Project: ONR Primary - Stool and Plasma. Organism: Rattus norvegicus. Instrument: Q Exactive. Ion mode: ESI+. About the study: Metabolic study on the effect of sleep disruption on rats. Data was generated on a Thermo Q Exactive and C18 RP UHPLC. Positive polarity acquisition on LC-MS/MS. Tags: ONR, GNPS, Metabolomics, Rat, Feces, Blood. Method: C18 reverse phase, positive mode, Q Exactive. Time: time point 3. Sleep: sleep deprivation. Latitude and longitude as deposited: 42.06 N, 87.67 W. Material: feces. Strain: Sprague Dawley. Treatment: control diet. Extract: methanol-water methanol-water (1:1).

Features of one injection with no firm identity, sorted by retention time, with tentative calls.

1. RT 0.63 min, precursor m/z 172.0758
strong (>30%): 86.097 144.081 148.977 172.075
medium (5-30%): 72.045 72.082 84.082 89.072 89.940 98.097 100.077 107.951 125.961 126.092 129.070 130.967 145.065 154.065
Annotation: Ion formula C11H10NO+; adduct and structure open.

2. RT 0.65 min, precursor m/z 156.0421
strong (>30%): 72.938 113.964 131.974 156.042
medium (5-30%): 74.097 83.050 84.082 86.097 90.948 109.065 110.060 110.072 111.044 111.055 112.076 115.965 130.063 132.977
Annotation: Small ions: 111.044 C6H7O2+. Formula: undetermined. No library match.

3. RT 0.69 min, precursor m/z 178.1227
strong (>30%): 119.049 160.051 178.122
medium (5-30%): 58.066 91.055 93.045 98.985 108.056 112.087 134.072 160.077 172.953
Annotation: C11H16NO+; most likely C11H15NO as [M+H]+. No structure assigned.

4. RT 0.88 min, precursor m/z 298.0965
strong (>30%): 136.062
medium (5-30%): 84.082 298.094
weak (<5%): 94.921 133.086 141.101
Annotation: Tentatively 5'-methylthioadenosine, CSCC1OC(n2cnc3c(N)ncnc32)C(O)C1O or a related isomer (C11H15N5O3S, [M+H]+). (p = 0.52).
Peak formulas, by exact mass: 84.082 C5H10N+; 136.062 C5H6N5+
Chance of each structure for C11H15N5O3S [M+H]+: 5'-methylthioadenosine, CSCC1OC(n2cnc3c(N)ncnc32)C(O)C1O (0.24); other (0.76)

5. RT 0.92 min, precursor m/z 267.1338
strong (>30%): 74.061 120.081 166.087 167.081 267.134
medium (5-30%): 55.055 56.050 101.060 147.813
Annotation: Tentatively H-Thr-Phe-OH, CC(O)C(N)C(=O)NC(Cc1ccccc1)C(=O)O or a related isomer (C13H18N2O4, [M+H]+). Class: Carboxylic acids and derivatives. (p = 0.65).
Peak formulas, by exact mass: 55.055 C4H7+; 56.050 C3H6N+; 74.061 C3H8NO+; 101.060 C5H9O2+; 120.081 C8H10N+; 166.087 C9H12NO2+; 167.081 C8H11N2O2+; 267.134 C13H19N2O4+ (precursor)
Chance of each structure for C13H18N2O4 [M+H]+: H-Thr-Phe-OH, CC(O)C(N)C(=O)NC(Cc1ccccc1)C(=O)O (0.65); other (0.35)

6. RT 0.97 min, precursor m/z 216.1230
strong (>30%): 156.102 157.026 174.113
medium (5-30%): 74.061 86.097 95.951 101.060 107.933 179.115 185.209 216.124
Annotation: Best ion formula, uncertain: C10H18NO4+. (p = 0.66).
Peak formulas, by exact mass: 74.061 C3H8NO+; 86.097 C5H12N+; 101.060 C5H9O2+; 156.102 C8H14NO2+; 174.113 C8H16NO3+; 216.124 C10H18NO4+ (precursor)

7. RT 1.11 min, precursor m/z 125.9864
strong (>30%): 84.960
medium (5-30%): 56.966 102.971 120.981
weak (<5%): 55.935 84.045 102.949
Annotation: Reads as calcium adduct ion (CaC3H4NO2+). (p = 0.65)

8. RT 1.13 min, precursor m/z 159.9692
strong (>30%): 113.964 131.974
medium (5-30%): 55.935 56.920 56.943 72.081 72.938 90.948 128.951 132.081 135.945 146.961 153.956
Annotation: Reads as inorganic or metal-containing ion. (p = 0.80)

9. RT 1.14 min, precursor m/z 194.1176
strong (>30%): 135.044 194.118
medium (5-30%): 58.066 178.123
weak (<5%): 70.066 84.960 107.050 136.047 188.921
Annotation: [M]+ of C11H16NO2; best candidate, uncertain: (4-carboxyphenyl)methyl-trimethylazanium, C[N+](C)(C)Cc1ccc(C(=O)O)cc1. (p = 0.57).
Peak formulas, by exact mass: 58.066 C3H8N+; 70.066 C4H8N+; 135.044 C8H7O2+; 194.118 C11H16NO2+ (precursor)
Chance of each structure for C11H16NO2 [M]+: (4-carboxyphenyl)methyl-trimethylazanium, C[N+](C)(C)Cc1ccc(C(=O)O)cc1 (0.57); (3-carboxyphenyl)methyl-trimethylazanium, C[N+](C)(C)Cc1cccc(C(=O)O)c1 (0.06); other (0.37)

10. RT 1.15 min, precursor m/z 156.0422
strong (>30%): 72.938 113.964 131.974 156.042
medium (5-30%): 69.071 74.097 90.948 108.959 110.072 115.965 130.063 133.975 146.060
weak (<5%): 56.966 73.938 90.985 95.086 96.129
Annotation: Formula: undetermined. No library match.

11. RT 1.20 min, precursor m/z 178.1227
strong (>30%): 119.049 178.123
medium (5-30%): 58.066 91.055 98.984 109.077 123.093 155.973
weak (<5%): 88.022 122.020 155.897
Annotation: C11H16NO+; most likely C11H15NO as [M+H]+. No structure assigned. This scan alone may not settle the call. (p = 0.87).
Peak formulas, by exact mass: 58.066 C3H8N+; 91.055 C7H7+; 119.049 C8H7O+; 178.123 C11H16NO+ (precursor)

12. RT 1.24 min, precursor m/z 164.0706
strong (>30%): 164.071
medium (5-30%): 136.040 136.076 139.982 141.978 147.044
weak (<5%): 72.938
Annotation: C9H10NO2+; most likely C9H9NO2 as [M+H]+. No structure assigned. (p = 0.81).
Peak formulas, by exact mass: 136.040 C7H6NO2+; 136.076 C8H10NO+; 147.044 C9H7O2+; 164.071 C9H10NO2+ (precursor)
Chance of each structure for C9H9NO2 [M+H]+: 2-amino-3-prop-2-enylcyclohexa-2,5-diene-1,4-dione, C=CCC1=C(N)C(=O)C=CC1=O (0.17); 3,4-dihydro-2H-pyrano[3,2-c]pyridine-8-carbaldehyde, O=Cc1cncc2c1OCCC2 (0.07); 6-hydroxy-8,8a-dihydro-1H-quinolin-2-one, O=C1C=CC2=CC(O)=CCC2N1 (0.06); other (0.70)

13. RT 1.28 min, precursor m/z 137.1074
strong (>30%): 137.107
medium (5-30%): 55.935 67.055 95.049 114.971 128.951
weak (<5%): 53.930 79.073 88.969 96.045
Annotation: Best ion formula, uncertain: C8H13N2+. Possibly formed in the source.

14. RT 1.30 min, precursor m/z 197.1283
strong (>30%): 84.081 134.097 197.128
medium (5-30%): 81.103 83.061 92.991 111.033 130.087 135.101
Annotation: [M+H]+ of C10H16N2O2, probably alpha-Amino-1H-pyrrole-1-hexanoic acid, NC(CCCCn1cccc1)C(=O)O. Class: Carboxylic acids and derivatives. (p = 0.70).
Peak formulas, by exact mass: 83.061 C4H7N2+; 84.081 C5H10N+; 130.087 C6H12NO2+ (*CCCCC(N)C(=O)O); 134.097 C9H12N+; 197.128 C10H17N2O2+ (precursor)
Chance of each structure for C10H16N2O2 [M+H]+: alpha-Amino-1H-pyrrole-1-hexanoic acid, NC(CCCCn1cccc1)C(=O)O (0.70); other (0.30)

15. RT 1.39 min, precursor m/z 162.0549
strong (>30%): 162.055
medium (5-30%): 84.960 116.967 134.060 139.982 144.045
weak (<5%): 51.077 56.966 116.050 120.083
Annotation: Best ion formula, uncertain: C9H8NO2+.
